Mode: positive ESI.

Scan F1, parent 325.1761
**40-100%** 126.091 [C7H12NO+],136.076 [C8H10NO+]
**10-40%** 83.086 [C6H11+],137.060 [C8H9O2+],164.070 [C9H10NO2+],165.055 [C9H9O3+],182.081 [C9H12NO3+]
**0-10%** 127.095,154.086 [C8H12NO2+],183.066 [C9H11O4+],200.092 [C9H14NO4+],263.128 [C15H19O4+]
Ion formula probably C16H25N2O5+. Confidence 0.58. Retention 157 s.

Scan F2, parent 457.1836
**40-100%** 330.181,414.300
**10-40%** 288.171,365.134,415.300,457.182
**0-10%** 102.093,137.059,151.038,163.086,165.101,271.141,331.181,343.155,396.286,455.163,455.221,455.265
Composition C23H30NaO8+; not identified further. A better scan would help confirm this. Much of the strong signal is not assigned to this ion. Retention 169 s.

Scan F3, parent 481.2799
**40-100%** 227.143 [C16H19O+],265.160,283.168,307.170,325.181,343.191,409.236 [C26H33O4+],445.258 [C26H37O6+]
**10-40%** 151.040 [C8H7O3+],175.076 [C11H11O2+],177.089,185.135,189.092 [C12H13O2+],191.106 [C12H15O2+],225.128 [C16H17O+],239.143 [C17H19O+],339.197,427.248 [C26H35O5+]
Ion formula probably C26H41O8+. A better scan would help confirm this. Confidence 0.75. Retention 174 s.

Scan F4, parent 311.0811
**40-100%** 108.045 [C6H6NO+],156.011 [C6H6NO2S+ from *S(=O)(=O)c1ccc(N)cc1],156.077 [C6H10N3O2+ from *Nc1cc(OC)nc(OC)n1]
**10-40%** 92.050 [C6H6N+ from *c1ccc(N)cc1],154.061 [C6H8N3O2+ from *Nc1cc(OC)nc(OC)n1],173.059 [C9H7N3O+•],311.080 [precursor]
**0-10%** 127.050 [C5H7N2O2+],155.069,157.080,218.023 [C6H8N3O4S+ from *S(=O)(=O)Nc1cc(OC)nc(OC)n1],230.081,245.103 [C12H13N4O2+]
[M+H]+ of C12H14N4O4S, probably Sulfadimethoxine, COc1cc(NS(=O)(=O)c2ccc(N)cc2)nc(OC)n1. Confidence 0.79. Retention 175 s.
Ranked candidates for C12H14N4O4S [M+H]+: Sulfadimethoxine, COc1cc(NS(=O)(=O)c2ccc(N)cc2)nc(OC)n1: 0.79; sulphamoprine, COc1cc(OC)nc(NS(=O)(=O)c2ccc(N)cc2)n1: 0.09; Sulfadoxine, COc1ncnc(NS(=O)(=O)c2ccc(N)cc2)c1OC: 0.05; other: 0.07

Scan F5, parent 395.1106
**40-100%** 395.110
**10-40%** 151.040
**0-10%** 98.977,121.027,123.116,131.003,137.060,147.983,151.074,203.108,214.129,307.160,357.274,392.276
Ion formula probably C20H20NaO7+. Retention 188 s.

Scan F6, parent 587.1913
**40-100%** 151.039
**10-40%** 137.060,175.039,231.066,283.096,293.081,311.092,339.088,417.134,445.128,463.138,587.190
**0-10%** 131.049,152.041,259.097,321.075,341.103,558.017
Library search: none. Formula candidates: C33H31O10+, score 0.80. Under C33H31O10+: main product ions: 463.138 C26H23O8+, 445.128 C26H21O7+, 417.134 C25H21O6+, 341.103 C19H17O6+, 339.088 C19H15O6+, 321.075 C19H13O5+, 311.092 C18H15O5+, 293.081 C18H13O4+, 283.096 C17H15O4+, 259.097 C15H15O4+, 231.066 C13H11O4+, 175.039 C10H7O3+, 151.039 C8H7O3+, 137.060 C8H9O2+, 131.049 C9H7O+. Retention 190 s.

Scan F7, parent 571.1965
**40-100%** 151.039 [C8H7O3+]
**10-40%** 137.061 [C8H9O2+],243.101 [C15H15O3+],297.113 [C18H17O4+]
**0-10%** 89.059,133.088,144.078,152.042,199.038 [C12H7O3+],203.069,231.064,271.095,320.108,321.108,323.093,323.130,341.165,342.109
Ion formula probably C33H31O9+. Confidence 0.67. Retention 192 s.

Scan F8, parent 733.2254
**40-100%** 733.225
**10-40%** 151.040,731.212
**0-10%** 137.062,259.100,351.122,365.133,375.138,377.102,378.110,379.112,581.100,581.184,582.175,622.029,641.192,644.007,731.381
Ion formula probably C40H38NaO12+. Retention 198 s.

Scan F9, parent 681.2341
**40-100%** 151.039 [C8H7O3+]
**10-40%** 137.059 [C8H9O2+],259.097 [C15H15O4+],297.111 [C18H17O4+]
**0-10%** 137.024 [C7H5O3+],152.042,189.055 [C11H9O3+],266.107,307.099,309.111,313.106,321.112 [C20H17O4+],323.128 [C20H19O4+],335.126,339.125,341.102 [C19H17O6+],365.142,679.364
Ion formula probably C39H37O11+. Confidence 0.54. Retention 198 s.

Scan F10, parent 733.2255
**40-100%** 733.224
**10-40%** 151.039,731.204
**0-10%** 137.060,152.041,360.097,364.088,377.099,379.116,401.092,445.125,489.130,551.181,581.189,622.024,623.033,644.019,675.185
Ion formula probably C40H38NaO12+. Another ion of the same compound would help confirm this. Retention 199 s.

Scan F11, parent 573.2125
**40-100%** 137.059 [C8H9O2+],151.039 [C8H7O3+]
**10-40%** 152.043,163.074,175.074,189.056,213.091 [C14H13O2+],215.108 [C14H15O2+],219.065 [C12H11O4+],259.098,297.113 [C18H17O4+],375.161 [C24H23O4+],403.152,421.163
**0-10%** 187.076 [C12H11O2+],201.092,309.110,343.135
Ion formula probably C33H33O9+. Confidence 0.75. Retention 202 s.

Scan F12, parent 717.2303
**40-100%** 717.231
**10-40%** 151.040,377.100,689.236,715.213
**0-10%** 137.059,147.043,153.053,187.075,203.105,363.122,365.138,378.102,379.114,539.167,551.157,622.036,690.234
Composition C40H38NaO11+; not identified further. Another ion of the same compound would help confirm this. Retention 205 s.

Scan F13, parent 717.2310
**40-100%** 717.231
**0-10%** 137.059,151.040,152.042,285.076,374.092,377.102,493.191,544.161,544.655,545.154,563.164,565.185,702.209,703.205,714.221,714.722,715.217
Composition C40H38NaO11+; not identified further. Another ion of the same compound would help confirm this. Retention 209 s.

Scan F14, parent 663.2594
**40-100%** 137.060 [C8H9O2+],151.039 [C8H7O3+],297.113 [C18H17O4+]
**10-40%** 191.070 [C11H11O3+],259.096 [C15H15O4+],298.116,303.103 [C20H15O3+],309.113 [C19H17O4+],321.114 [C20H17O4+],323.128 [C20H19O4+],335.128 [C21H19O4+],347.128 [C22H19O4+],349.144 [C22H21O4+],483.180 [C30H27O6+]
**0-10%** 138.063,175.075 [C11H11O2+],291.103 [C19H15O3+],317.119 [C21H17O3+]
Ion formula probably C40H39O9+. Confidence 0.59. Retention 215 s.

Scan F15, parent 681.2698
**40-100%** 151.039 [C8H7O3+]
**10-40%** 137.060 [C8H9O2+],259.097 [C15H15O4+],297.113 [C18H17O4+],309.112 [C19H17O4+]
**0-10%** 151.075 [C9H11O2+],152.042,153.054 [C8H9O3+],163.076 [C10H11O2+],175.076 [C11H11O2+],191.070 [C11H11O3+],203.105,277.086 [C18H13O3+],323.128 [C20H19O4+],335.126,337.108 [C20H17O5+],339.122 [C20H19O5+],341.177
Tentatively Ramonanin B, (rel)-, C=C1C(c2ccc(O)c(OC)c2)OC(c2ccc(O)c(OC)c2)C12CCC1=C(C2)C(c2ccc(O)c(OC)c2)OC1c1ccc(O)c(OC)c1 (C40H40O10, [M+H]+). Confidence 0.66. Retention 219 s.
Ranked candidates for C40H40O10 [M+H]+: Ramonanin B, (rel)-, C=C1C(c2ccc(O)c(OC)c2)OC(c2ccc(O)c(OC)c2)C12CCC1=C(C2)C(c2ccc(O)c(OC)c2)OC1c1ccc(O)c(OC)c1: 0.66; other: 0.34

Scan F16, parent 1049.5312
**40-100%** 1049.530 [precursor]
**10-40%** 151.039 [C8H7O3+]
**0-10%** 85.029 [C4H5O2+],126.054,138.054,152.044,168.065,204.091,205.085 [C12H13O3+],233.080,259.096 [C15H15O4+],274.089,297.110 [C16H18NaO4+],325.107 [C19H17O5+],366.140,703.256 [C33H44NaO15+],704.257,1047.025
C52H82NaO20+; most likely C52H82O20 as [M+Na]+. No structure assigned. Another ion of the same compound would help confirm this. Confidence 0.88. Retention 223 s.

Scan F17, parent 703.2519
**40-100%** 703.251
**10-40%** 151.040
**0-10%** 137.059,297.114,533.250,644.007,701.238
Ion formula probably C40H40NaO10+. A better scan would help confirm this. Retention 223 s.

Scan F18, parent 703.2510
**40-100%** 703.251 [precursor]
**10-40%** 151.039 [C8H7O3+]
**0-10%** 131.049 [C9H7O+],137.059 [C8H9O2+],147.044 [C9H7O2+],153.055 [C8H9O3+],243.103,259.097 [C15H15O4+],297.113 [C18H17O4+],299.094,323.132 [C11H24NaO9+],327.122 [C19H19O5+],339.121 [C18H20NaO5+],357.133 [C20H21O6+],644.008,644.998
Ion formula probably C40H40NaO10+. A better scan would help confirm this. Confidence 0.69. Retention 228 s.
Ranked candidates for C40H40O10 [M+Na]+: Ramonanin B, (rel)-, C=C1C(c2ccc(O)c(OC)c2)OC(c2ccc(O)c(OC)c2)C12CCC1=C(C2)C(c2ccc(O)c(OC)c2)OC1c1ccc(O)c(OC)c1: 0.27; C=C1C(c2ccc(O)c(OC)c2)OC(c2ccc(O)c(OC)c2)C12CCC1=C(C2)C(c2ccc(O)c(CO)c2)OC1c1ccc(O)c(CO)c1: 0.03; other: 0.70

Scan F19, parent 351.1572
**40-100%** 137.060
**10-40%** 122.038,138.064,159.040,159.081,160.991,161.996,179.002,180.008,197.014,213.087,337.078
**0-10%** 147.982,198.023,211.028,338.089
C20H24NaO4+; most likely C20H24O4 as [M+Na]+. No structure assigned. Retention 248 s.

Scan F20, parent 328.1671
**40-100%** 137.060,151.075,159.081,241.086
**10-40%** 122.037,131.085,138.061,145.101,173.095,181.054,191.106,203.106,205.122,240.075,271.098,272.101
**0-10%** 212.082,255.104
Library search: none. No confident formula. Fragments with one fitting formula: 145.101 C11H13+, 131.085 C10H11+. Retention 253 s.

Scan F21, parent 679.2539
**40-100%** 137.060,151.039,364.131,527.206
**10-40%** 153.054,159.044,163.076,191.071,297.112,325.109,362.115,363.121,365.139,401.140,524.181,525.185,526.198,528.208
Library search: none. Formula candidates: C26H44N2NaO17+, score 0.09. Retention 254 s.

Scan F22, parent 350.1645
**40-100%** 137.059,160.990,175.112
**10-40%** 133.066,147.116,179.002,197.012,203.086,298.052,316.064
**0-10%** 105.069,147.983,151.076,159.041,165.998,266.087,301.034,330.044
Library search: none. No confident formula. Fragments with one fitting formula: 105.069 C8H9+. Retention 261 s.

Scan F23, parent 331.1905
**40-100%** 137.060 [C8H9O2+ from *Cc1ccc(O)c(OC)c1]
**10-40%** 133.066 [C9H9O+],175.112 [C12H15O+]
**0-10%** 105.070 [C8H9+],122.036,138.063
[M+H]+ of C20H26O4, probably dihydroguaiaretic acid, COc1cc(CC(C)C(C)Cc2ccc(O)c(OC)c2)ccc1O. Likely class: Dibenzylbutane lignans. Confidence 0.73. Retention 261 s.
Ranked candidates for C20H26O4 [M+H]+: dihydroguaiaretic acid, COc1cc(CC(C)C(C)Cc2ccc(O)c(OC)c2)ccc1O: 0.73; other: 0.27

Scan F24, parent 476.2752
**40-100%** 313.274 [C19H37O3+]
**10-40%** 120.967,164.009 [C2H8NNaO4P+],314.279,433.232 [C19H39NaO7P+],434.235
**0-10%** 95.085 [C7H11+],109.101 [C8H13+],137.059 [C8H9O2+],195.002 [C3H9NaO6P+],203.105,315.285
C21H44NNaO7P+; most likely C21H44NO7P as [M+Na]+. No structure assigned. Likely class: Glycerophospholipids. Confidence 0.96. Retention 279 s.

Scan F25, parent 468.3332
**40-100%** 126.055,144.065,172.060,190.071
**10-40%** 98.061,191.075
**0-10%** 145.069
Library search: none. No confident formula. Fragments with one fitting formula: 144.065 C6H10NO3+, 126.055 C6H8NO2+, 98.061 C5H8NO+. Retention 284 s.
